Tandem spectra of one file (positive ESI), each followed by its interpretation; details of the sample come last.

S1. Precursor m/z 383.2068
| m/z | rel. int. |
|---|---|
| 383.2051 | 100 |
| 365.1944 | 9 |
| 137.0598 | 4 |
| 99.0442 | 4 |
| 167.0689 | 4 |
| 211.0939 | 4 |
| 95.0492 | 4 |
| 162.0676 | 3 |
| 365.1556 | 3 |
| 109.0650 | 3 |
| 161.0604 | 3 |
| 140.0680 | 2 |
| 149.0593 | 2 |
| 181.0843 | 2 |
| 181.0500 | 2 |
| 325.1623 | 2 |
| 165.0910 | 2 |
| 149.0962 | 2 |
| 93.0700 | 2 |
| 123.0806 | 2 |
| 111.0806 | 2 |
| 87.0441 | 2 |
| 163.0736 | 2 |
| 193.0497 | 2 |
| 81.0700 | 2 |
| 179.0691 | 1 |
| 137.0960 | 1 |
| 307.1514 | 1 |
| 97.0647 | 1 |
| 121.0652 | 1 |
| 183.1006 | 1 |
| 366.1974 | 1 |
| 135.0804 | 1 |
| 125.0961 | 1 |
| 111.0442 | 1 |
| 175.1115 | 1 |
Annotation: By mass alone: 123.0806 C8H11O+, 121.0652 C8H9O+, 111.0442 C6H7O2+, 109.0650 C7H9O+, 93.0700 C7H9+, 87.0441 C4H7O2+, 81.0700 C6H9+. No formula scored well. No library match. Retention 117 s.

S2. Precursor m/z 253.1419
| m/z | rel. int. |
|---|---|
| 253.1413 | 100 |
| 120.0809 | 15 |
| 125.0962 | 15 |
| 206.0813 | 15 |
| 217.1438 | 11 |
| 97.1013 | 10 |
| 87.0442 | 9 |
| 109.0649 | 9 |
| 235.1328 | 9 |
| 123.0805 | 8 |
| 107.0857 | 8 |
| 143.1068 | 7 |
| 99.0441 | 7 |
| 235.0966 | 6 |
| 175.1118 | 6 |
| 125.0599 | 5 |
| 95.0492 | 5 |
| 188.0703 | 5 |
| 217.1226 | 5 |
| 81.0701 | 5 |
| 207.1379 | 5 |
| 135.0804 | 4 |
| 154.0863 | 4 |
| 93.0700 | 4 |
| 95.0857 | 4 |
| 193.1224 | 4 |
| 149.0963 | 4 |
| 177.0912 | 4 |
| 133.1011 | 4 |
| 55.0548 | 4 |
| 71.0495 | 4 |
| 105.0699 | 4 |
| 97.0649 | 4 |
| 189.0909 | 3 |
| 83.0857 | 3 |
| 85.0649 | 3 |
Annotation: By mass alone: 149.0963 C10H13O+, 133.1011 C10H13+, 125.0599 C7H9O2+, 120.0809 C8H10N+, 107.0857 C8H11+, 105.0699 C8H9+, 97.1013 C7H13+, 97.0649 C6H9O+, 95.0857 C7H11+, 93.0700 C7H9+, 87.0442 C4H7O2+, 85.0649 C5H9O+, 83.0857 C6H11+, 81.0701 C6H9+, 71.0495 C4H7O+, 55.0548 C4H7+. No formula scored well. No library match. Retention 119 s.

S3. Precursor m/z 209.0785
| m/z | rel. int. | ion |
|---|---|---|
| 209.0786 | 100 | C9H14NaO4+ (precursor) |
| 71.0495 | 46 | C4H7O+ (loss of C5H7NaO3) |
| 123.0805 | 39 | C8H11O+ (loss of CH3NaO3) |
| 151.1120 | 38 |  |
| 133.1013 | 29 |  |
| 119.0857 | 29 |  |
| 131.0856 | 18 |  |
| 149.0963 | 18 |  |
| 173.1326 | 17 |  |
| 105.0700 | 17 | C8H9+ (loss of CH5NaO4) |
| 107.0856 | 17 | C8H11+ (loss of CH3NaO4) |
| 121.1012 | 16 |  |
| 150.0997 | 16 |  |
| 99.0441 | 16 | C5H7O2+ (loss of C4H7NaO2) |
| 93.0700 | 15 | C7H9+ (loss of C2H5NaO4) |
| 151.0755 | 12 | C9H11O2+ (loss of H3NaO2) |
| 95.0856 | 12 | C7H11+ (loss of C2H3NaO4) |
| 85.0650 | 11 | C5H9O+ (loss of C4H5NaO3) |
| 149.1326 | 11 |  |
| 191.1433 | 10 |  |
| 109.0649 | 9 | C7H9O+ (loss of C2H5NaO3) |
| 135.0805 | 9 | C9H11O+ (loss of H3NaO3) |
| 109.1012 | 9 |  |
| 81.0701 | 8 | C6H9+ (loss of C3H5NaO4) |
| 163.1119 | 8 |  |
| 145.1015 | 7 |  |
| 99.0805 | 7 | C6H11O+ (loss of C3H3NaO3) |
| 95.0493 | 7 | C6H7O+ (loss of C3H7NaO3) |
| 125.0962 | 7 | C8H13O+ (loss of CHNaO3) |
| 191.1066 | 6 |  |
| 153.0911 | 6 |  |
| 111.0805 | 5 | C7H11O+ (loss of C2H3NaO3) |
| 69.0338 | 5 | C4H5O+ (loss of C5H9NaO3) |
| 124.0840 | 5 |  |
| 97.0650 | 5 | C6H9O+ (loss of C3H5NaO3) |
| 167.1433 | 4 |  |
Annotation: Ion C9H14NaO4+, likely [M+Na]+ of C9H14O4; structure open. This ion alone may not settle the call. Retention 114 s.

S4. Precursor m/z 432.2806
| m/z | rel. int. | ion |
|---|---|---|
| 89.0598 | 100 | C4H9O2+ (piece *CCOCCO) |
| 133.0860 | 63 | C6H13O3+ (piece *CCOCCOCCO) |
| 177.1123 | 17 | C8H17O4+ (piece *CCOCCOCCOCCO) |
| 415.2541 | 13 | C18H39O10+ (loss of NH3) |
| 87.0442 | 5 | C4H7O2+ |
| 90.0631 | 4 |  |
| 134.0893 | 4 |  |
| 221.1385 | 3 |  |
| 416.2576 | 3 |  |
| 131.0703 | 2 |  |
Annotation: [M+NH4]+ of C18H38O10, probably Nonaethylene glycol, OCCOCCOCCOCCOCCOCCOCCOCCOCCO. Class: Organooxygen compounds. Retention 114 s.
Candidates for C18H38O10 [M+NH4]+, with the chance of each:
  Nonaethylene glycol, OCCOCCOCCOCCOCCOCCOCCOCCOCCO, p=0.88
  not listed, p=0.12

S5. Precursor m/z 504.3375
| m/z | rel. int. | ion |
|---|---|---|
| 89.0598 | 100 | C4H9O2+ |
| 133.0860 | 80 | C6H13O3+ |
| 177.1123 | 25 | C8H17O4+ |
| 459.2805 | 16 | C20H43O11+ (loss of C2H7N) |
| 504.3380 | 8 | C22H50NO11+ (precursor) |
| 87.0442 | 8 | C4H7O2+ |
| 134.0893 | 4 |  |
| 90.0630 | 4 |  |
| 221.1384 | 4 | C10H21O5+ |
| 460.2836 | 4 |  |
| 131.0704 | 3 |  |
Annotation: Tentatively CCOCCOCCOCCOCCOCCOCCOCCOCCOCCOCCO (C22H46O11, [M+NH4]+). Retention 118 s.
Candidates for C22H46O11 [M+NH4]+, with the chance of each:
  CCOCCOCCOCCOCCOCCOCCOCCOCCOCCOCCO, p=0.64
  OCCOCCOCCOCCOCCCCOCCOCCOCCOCCOCCO, p=0.03
  not listed, p=0.33

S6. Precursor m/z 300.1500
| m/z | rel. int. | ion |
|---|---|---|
| 227.0584 | 100 | C10H12ClN2O2+ (piece *CCNC(=O)c1cc(Cl)c(N)cc1OC) |
| 300.1472 | 25 | C14H23ClN3O2+ (precursor) |
| 184.0161 | 14 | C8H7ClNO2+ (piece *C(=O)c1cc(Cl)c(N)cc1OC) |
| 228.0618 | 12 |  |
| 99.0441 | 8 | C5H7O2+ |
| 247.1329 | 6 |  |
| 205.1224 | 5 | C13H17O2+ (loss of CH6ClN3) |
| 95.0492 | 5 | C6H7O+ |
| 123.0805 | 5 | C8H11O+ (loss of C6H12ClN3O) |
| 109.0649 | 5 | C7H9O+ (loss of C7H14ClN3O) |
| 125.0597 | 5 | C7H9O2+ (loss of C7H14ClN3) |
| 89.0599 | 5 |  |
| 265.1432 | 5 |  |
| 97.0649 | 4 | C6H9O+ |
| 107.0856 | 4 |  |
| 145.1013 | 3 |  |
| 149.0963 | 3 |  |
| 281.1363 | 3 |  |
| 127.1119 | 3 |  |
| 125.0961 | 3 |  |
| 187.1118 | 3 |  |
| 153.0912 | 3 |  |
| 71.0495 | 3 |  |
| 121.0648 | 3 |  |
| 229.1223 | 3 |  |
| 101.0598 | 3 |  |
| 95.0856 | 3 |  |
| 135.0806 | 3 |  |
| 159.1169 | 3 |  |
| 93.0700 | 3 |  |
| 207.1013 | 3 |  |
| 265.1074 | 3 |  |
| 195.1014 | 3 |  |
| 111.0806 | 3 |  |
| 139.0754 | 3 |  |
| 189.0911 | 3 |  |
Annotation: [M+H]+ of C14H22ClN3O2, probably Metoclopramide, CCN(CC)CCNC(=O)c1cc(Cl)c(N)cc1OC. Retention 119 s.
Candidates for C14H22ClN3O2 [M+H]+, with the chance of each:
  Metoclopramide, CCN(CC)CCNC(=O)c1cc(Cl)c(N)cc1OC, p=0.80
  not listed, p=0.20

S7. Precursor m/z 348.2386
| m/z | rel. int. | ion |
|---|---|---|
| 348.2387 | 100 | C17H34NO6+ (precursor) |
| 209.1174 | 71 |  |
| 211.0756 | 65 |  |
| 215.1282 | 59 | C11H19O4+ (loss of C6H15NO2) |
| 289.1642 | 46 | C14H25O6+ (loss of C3H9N) |
| 137.0599 | 33 | C8H9O2+ |
| 125.0963 | 33 | C8H13O+ |
| 295.1903 | 28 | C17H27O4+ (loss of 2 H2O + NH3) |
| 189.1122 | 22 | C9H17O4+ (loss of C8H17NO2) |
| 227.1281 | 18 |  |
| 99.0441 | 18 | C5H7O2+ |
| 97.1013 | 16 | C7H13+ |
| 125.0599 | 16 | C7H9O2+ |
| 95.0493 | 16 | C6H7O+ |
| 212.0793 | 15 |  |
| 253.0856 | 14 |  |
| 107.0857 | 14 | C8H11+ |
| 101.0599 | 14 | C5H9O2+ |
| 295.1539 | 13 |  |
| 299.0914 | 13 |  |
| 197.1171 | 13 |  |
| 153.0912 | 13 | C9H13O2+ (loss of C8H21NO4) |
| 93.0700 | 12 | C7H9+ |
| 149.0597 | 12 | C9H9O2+ (loss of C8H25NO4) |
| 127.1117 | 12 | C8H15O+ |
| 109.0649 | 12 | C7H9O+ |
| 267.1602 | 12 | C15H23O4+ (loss of C2H11NO2) |
| 313.2011 | 12 | C17H29O5+ (loss of H2O + NH3) |
| 155.1069 | 12 | C9H15O2+ (loss of C8H19NO4) |
| 277.1797 | 12 | C17H25O3+ (loss of H9NO3) |
| 57.0340 | 11 | C3H5O+ |
| 71.0495 | 11 | C4H7O+ |
| 109.1015 | 11 | C8H13+ |
| 95.0858 | 11 | C7H11+ |
| 210.1212 | 11 |  |
| 123.0806 | 10 | C8H11O+ |
Annotation: Best ion formula, uncertain: C17H34NO6+. This ion alone may not settle the call. Retention 116 s.

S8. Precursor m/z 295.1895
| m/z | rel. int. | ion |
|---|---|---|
| 167.1432 | 100 | C11H19O+ (loss of C6H8O3) |
| 149.1327 | 76 | C11H17+ (loss of C6H10O4) |
| 95.0856 | 51 | C7H11+ |
| 71.0495 | 38 | C4H7O+ |
| 107.0856 | 37 | C8H11+ (loss of C9H16O4) |
| 93.0700 | 35 | C7H9+ |
| 209.1174 | 33 | C12H17O3+ (loss of C5H10O) |
| 109.1013 | 28 | C8H13+ (loss of C9H14O4) |
| 121.1014 | 27 |  |
| 125.0598 | 21 | C7H9O2+ (loss of C10H18O2) |
| 129.0547 | 17 | C6H9O3+ (loss of C11H18O) |
| 81.0701 | 15 | C6H9+ |
| 123.0805 | 12 | C8H11O+ (loss of C9H16O3) |
| 168.1467 | 12 |  |
| 127.1120 | 11 | C8H15O+ (loss of C9H12O3) |
| 150.1361 | 11 |  |
| 109.0649 | 11 | C7H9O+ (loss of C10H18O3) |
| 125.0962 | 10 | C8H13O+ (loss of C9H14O3) |
| 191.1066 | 10 | C12H15O2+ (loss of C5H12O2) |
| 69.0338 | 10 | C4H5O+ |
| 95.0493 | 9 | C6H7O+ |
| 99.0442 | 9 | C5H7O2+ (loss of C12H20O2) |
| 97.0648 | 9 | C6H9O+ (loss of C11H18O3) |
| 83.0495 | 9 | C5H7O+ |
| 69.0703 | 8 | C5H9+ |
| 277.1787 | 8 | C17H25O3+ (loss of H2O) |
| 163.1121 | 8 | C11H15O+ (loss of C6H12O3) |
| 123.1171 | 8 | C9H15+ (loss of C8H12O4) |
| 85.0650 | 8 | C5H9O+ |
| 85.0285 | 8 | C4H5O2+ |
| 111.0806 | 7 | C7H11O+ (loss of C10H16O3) |
| 119.0856 | 7 | C9H11+ (loss of C8H16O4) |
| 149.0964 | 7 | C10H13O+ (loss of C7H14O3) |
| 105.0701 | 7 | C8H9+ (loss of C9H18O4) |
| 181.1224 | 7 | C11H17O2+ (loss of C6H10O2) |
| 151.0756 | 7 | C9H11O2+ (loss of C8H16O2) |
Annotation: Ion C17H27O4+, likely [M+H]+ of C17H26O4; structure open. Retention 113 s.

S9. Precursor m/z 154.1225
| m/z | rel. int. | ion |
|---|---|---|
| 111.0441 | 100 |  |
| 125.0598 | 64 |  |
| 113.9638 | 42 |  |
| 95.0492 | 37 | C6H7O+ (loss of C3H9N) |
| 154.1227 | 33 | C9H16NO+ (precursor) |
| 109.0649 | 28 | C7H9O+ (loss of C2H7N) |
| 93.0700 | 26 | C7H9+ (loss of C2H7NO) |
| 111.0805 | 25 | C7H11O+ (loss of C2H5N) |
| 109.1013 | 24 | C8H13+ (loss of CH3NO) |
| 65.0390 | 19 | C5H5+ (loss of C4H11NO) |
| 67.0546 | 18 | C5H7+ (loss of C4H9NO) |
| 56.0500 | 18 | C3H6N+ (loss of C6H10O) |
| 72.9375 | 17 |  |
| 93.0336 | 17 |  |
| 95.0856 | 17 | C7H11+ (loss of C2H5NO) |
| 81.0701 | 16 | C6H9+ (loss of C3H7NO) |
| 131.9743 | 16 |  |
| 107.0856 | 14 | C8H11+ (loss of CH5NO) |
| 125.0961 | 13 | C8H13O+ (loss of CH3N) |
| 79.0544 | 10 | C6H7+ (loss of C3H9NO) |
| 97.0648 | 10 | C6H9O+ (loss of C3H7N) |
| 137.0961 | 10 | C9H13O+ (loss of NH3) |
| 112.0474 | 10 |  |
| 135.0804 | 9 |  |
| 69.0339 | 9 | C4H5O+ (loss of C5H11N) |
| 71.0495 | 8 | C4H7O+ (loss of C5H9N) |
| 91.0543 | 8 | C7H7+ (loss of C2H9NO) |
| 69.0702 | 7 | C5H9+ (loss of C4H7NO) |
| 126.0630 | 7 |  |
| 55.0184 | 7 | C3H3O+ (loss of C6H13N) |
| 110.0364 | 6 |  |
| 90.9478 | 6 |  |
| 55.0548 | 6 | C4H7+ (loss of C5H9NO) |
| 99.0441 | 5 |  |
| 119.0855 | 4 | C9H11+ (loss of H2O + NH3) |
| 83.0857 | 4 | C6H11+ (loss of C3H5NO) |
Annotation: Ion formula C9H16NO+; adduct and structure open. Retention 118 s.
Candidates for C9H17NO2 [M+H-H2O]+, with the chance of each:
  gabapentin, NCC1(CC(=O)O)CCCCC1, p=0.22
  not listed, p=0.78

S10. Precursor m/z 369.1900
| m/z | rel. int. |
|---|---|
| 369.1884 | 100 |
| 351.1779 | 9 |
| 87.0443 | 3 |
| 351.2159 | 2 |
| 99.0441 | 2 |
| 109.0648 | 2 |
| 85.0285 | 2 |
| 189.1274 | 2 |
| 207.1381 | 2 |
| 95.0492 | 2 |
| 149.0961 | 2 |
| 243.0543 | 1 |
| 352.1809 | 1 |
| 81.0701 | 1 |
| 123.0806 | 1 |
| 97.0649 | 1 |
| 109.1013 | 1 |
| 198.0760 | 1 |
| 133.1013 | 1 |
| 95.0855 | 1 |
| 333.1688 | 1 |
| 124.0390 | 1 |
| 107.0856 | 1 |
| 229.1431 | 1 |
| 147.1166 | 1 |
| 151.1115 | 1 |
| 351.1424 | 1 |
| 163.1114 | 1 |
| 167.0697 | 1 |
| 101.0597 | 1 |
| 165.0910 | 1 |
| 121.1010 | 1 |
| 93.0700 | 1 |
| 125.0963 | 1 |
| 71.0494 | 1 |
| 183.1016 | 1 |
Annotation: Mass differences fit 2 H2O to 333.1688, C6H10O5 to 207.1381, C6H12O6 to 189.1274. By mass alone: 147.1166 C11H15+, 133.1013 C10H13+, 125.0963 C8H13O+, 123.0806 C8H11O+, 109.1013 C8H13+, 107.0856 C8H11+, 97.0649 C6H9O+, 95.0855 C7H11+, 93.0700 C7H9+, 87.0443 C4H7O2+, 85.0285 C4H5O2+, 81.0701 C6H9+, 71.0494 C4H7O+. Formula candidates: C17H30NaO7+ (81% of fragment height); C13H30N4O6P+ (85% of fragment height). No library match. Retention 113 s.

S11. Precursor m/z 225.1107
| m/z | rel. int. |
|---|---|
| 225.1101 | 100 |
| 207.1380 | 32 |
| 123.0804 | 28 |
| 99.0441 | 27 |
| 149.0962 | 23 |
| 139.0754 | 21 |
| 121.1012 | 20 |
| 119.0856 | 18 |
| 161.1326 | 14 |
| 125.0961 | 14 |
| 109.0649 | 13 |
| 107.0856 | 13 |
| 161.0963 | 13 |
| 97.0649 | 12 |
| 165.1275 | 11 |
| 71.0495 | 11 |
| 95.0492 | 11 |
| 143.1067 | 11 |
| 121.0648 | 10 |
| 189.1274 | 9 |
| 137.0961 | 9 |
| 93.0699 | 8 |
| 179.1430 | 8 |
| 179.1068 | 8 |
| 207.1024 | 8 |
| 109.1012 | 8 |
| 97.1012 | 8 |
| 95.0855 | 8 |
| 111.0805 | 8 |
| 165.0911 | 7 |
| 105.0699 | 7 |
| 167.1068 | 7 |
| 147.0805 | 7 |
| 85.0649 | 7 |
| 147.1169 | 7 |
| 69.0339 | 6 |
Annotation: By mass alone: 147.1169 C11H15+, 119.0856 C9H11+, 109.1012 C8H13+, 107.0856 C8H11+, 105.0699 C8H9+, 97.1012 C7H13+, 95.0855 C7H11+, 93.0699 C7H9+, 85.0649 C5H9O+, 71.0495 C4H7O+, 69.0339 C4H5O+. No formula scored well. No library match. Retention 117 s.

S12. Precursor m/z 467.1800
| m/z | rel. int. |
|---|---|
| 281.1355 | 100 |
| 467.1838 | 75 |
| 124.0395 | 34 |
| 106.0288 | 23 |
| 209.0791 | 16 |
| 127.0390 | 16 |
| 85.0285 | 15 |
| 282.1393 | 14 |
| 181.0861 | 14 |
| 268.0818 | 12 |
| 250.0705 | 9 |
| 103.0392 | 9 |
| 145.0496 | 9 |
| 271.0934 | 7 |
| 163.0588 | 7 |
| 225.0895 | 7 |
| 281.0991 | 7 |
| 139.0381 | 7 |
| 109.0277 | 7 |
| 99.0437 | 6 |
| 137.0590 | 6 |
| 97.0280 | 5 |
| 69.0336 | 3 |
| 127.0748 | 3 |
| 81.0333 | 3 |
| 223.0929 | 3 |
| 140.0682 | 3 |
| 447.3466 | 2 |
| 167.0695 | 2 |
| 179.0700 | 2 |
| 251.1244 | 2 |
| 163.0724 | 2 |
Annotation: By mass alone: 124.0395 C6H6NO2+, 103.0392 C4H7O3+, 85.0285 C4H5O2+. No formula scored well. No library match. Retention 114 s.

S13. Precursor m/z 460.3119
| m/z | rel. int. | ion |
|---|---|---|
| 89.0598 | 100 | C4H9O2+ |
| 133.0860 | 79 | C6H13O3+ |
| 177.1123 | 26 | C8H17O4+ |
| 415.2541 | 25 | C18H39O10+ (loss of C2H7N) |
| 460.3123 | 8 | C20H46NO10+ (precursor) |
| 87.0443 | 5 | C4H7O2+ |
| 416.2581 | 5 |  |
| 134.0893 | 4 |  |
| 221.1388 | 4 | C10H21O5+ |
| 90.0630 | 4 |  |
| 371.2269 | 3 |  |
| 178.1158 | 2 |  |
| 327.2007 | 2 |  |
| 131.0706 | 2 |  |
| 283.1747 | 2 |  |
Annotation: Tentatively PEG-10EO, CCOCCOCCOCCOCCOCCOCCOCCOCCOCCO (C20H42O10, [M+NH4]+). Retention 114 s.
Candidates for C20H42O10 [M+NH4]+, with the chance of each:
  PEG-10EO, CCOCCOCCOCCOCCOCCOCCOCCOCCOCCO, p=0.55
  not listed, p=0.45

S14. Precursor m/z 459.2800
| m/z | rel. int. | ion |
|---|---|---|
| 89.0598 | 100 | C4H9O2+ (piece *CCOCCO) |
| 133.0860 | 53 | C6H13O3+ (piece *CCOCCOCCO) |
| 177.1122 | 10 | C8H17O4+ (piece *CCOCCOCCOCCO) |
| 87.0442 | 7 | C4H7O2+ |
| 103.0390 | 5 | C4H7O3+ |
| 90.0631 | 4 |  |
| 134.0893 | 3 |  |
| 131.0704 | 2 |  |
Annotation: [M+H]+ of C20H42O11, probably decaethylene glycol, OCCOCCOCCOCCOCCOCCOCCOCCOCCOCCO. Retention 118 s.
Candidates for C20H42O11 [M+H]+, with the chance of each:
  decaethylene glycol, OCCOCCOCCOCCOCCOCCOCCOCCOCCOCCO, p=0.78
  not listed, p=0.22

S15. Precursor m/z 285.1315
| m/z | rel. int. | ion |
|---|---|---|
| 285.1306 | 100 | C12H22NaO6+ (precursor) |
| 266.1454 | 83 |  |
| 99.0441 | 79 | C5H7O2+ (loss of C7H15NaO4) |
| 84.0446 | 63 |  |
| 125.0598 | 62 | C7H9O2+ (loss of C5H13NaO4) |
| 193.0842 | 54 | C9H14NaO3+ (loss of C3H8O3) |
| 95.0493 | 42 | C6H7O+ (loss of C6H15NaO5) |
| 89.0598 | 42 | C4H9O2+ (loss of C8H13NaO4) |
| 267.1222 | 38 |  |
| 251.1278 | 35 |  |
| 207.1020 | 35 | C12H15O3+ (loss of H7NaO3) |
| 123.0806 | 34 | C8H11O+ (loss of C4H11NaO5) |
| 109.0650 | 33 | C7H9O+ (loss of C5H13NaO5) |
| 249.1123 | 31 |  |
| 97.0649 | 30 | C6H9O+ (loss of C6H13NaO5) |
| 141.0912 | 29 | C8H13O2+ (loss of C4H9NaO4) |
| 71.0495 | 25 | C4H7O+ |
| 115.0368 | 24 | C3H8NaO3+ (loss of C9H14O3) |
| 133.0860 | 23 | C6H13O3+ (loss of C6H9NaO3) |
| 95.0856 | 23 | C7H11+ (loss of C5H11NaO6) |
| 117.0910 | 23 | C6H13O2+ (loss of C6H9NaO4) |
| 81.0701 | 22 | C6H9+ |
| 139.0755 | 22 | C8H11O2+ (loss of C4H11NaO4) |
| 73.0651 | 22 | C4H9O+ |
| 216.1595 | 20 |  |
| 127.0754 | 20 | C7H11O2+ (loss of C5H11NaO4) |
| 111.0806 | 20 | C7H11O+ (loss of C5H11NaO5) |
| 93.0700 | 20 | C7H9+ (loss of C5H13NaO6) |
| 209.1176 | 19 | C12H17O3+ (loss of H5NaO3) |
| 249.1490 | 19 |  |
| 85.0649 | 19 | C5H9O+ |
| 107.0855 | 19 | C8H11+ (loss of C4H11NaO6) |
| 231.1018 | 19 |  |
| 165.0913 | 19 | C10H13O2+ (loss of C2H9NaO4) |
| 203.1069 | 19 |  |
| 149.0962 | 19 | C10H13O+ (loss of C2H9NaO5) |
Annotation: Ion formula C12H22NaO6+; adduct and structure open. This ion alone may not settle the call. Retention 116 s.

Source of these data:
Source: Homo sapiens
Mass spectrometer: Q Exactive
Run details: material: feces; extract: ethanol-water (9:1); time: day 1; method: C18 reverse phase, positive ESI, Q Exactive
Accession: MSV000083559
